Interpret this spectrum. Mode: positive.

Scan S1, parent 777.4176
1) 70.065,69% "C4H8N+"
2) 72.081,41% "C4H10N+"
3) 84.045,21% "C4H6NO+"
4) 84.081,6% "C5H10N+"
5) 86.097,100% "C5H12N+"
6) 101.071,17% "C4H9N2O+"
7) 102.055,5% "C4H8NO2+"
8) 110.071,17% "C5H8N3+"
9) 116.071,6% "C5H10NO2+"
10) 118.086,6% "C5H12NO2+"
11) 120.081,63%
12) 136.075,21% "C8H10NO+"
13) 141.102,5% "C7H13N2O+"
14) 159.091,17% "C10H11N2+"
15) 173.092,13% "C7H13N2O3+"
16) 173.129,6% "C8H17N2O2+"
17) 191.118,23% "C11H15N2O+"
18) 200.140,12% "C9H18N3O2+"
19) 201.087,11% "C8H13N2O4+"
20) 201.123,12% "C9H17N2O3+"
21) 219.113,20% "C12H15N2O2+"
22) 229.155,12% "C11H21N2O3+"
Best ion formula, uncertain: C36H57N8O11+. This scan alone may not settle the call. (p = 0.70). Observed at 2.6 min.

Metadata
Organism: Mus musculus
Instrument: Q Exactive
Run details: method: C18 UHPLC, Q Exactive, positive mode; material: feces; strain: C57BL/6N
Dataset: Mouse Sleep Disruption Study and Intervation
Keywords: Sleep Disruption
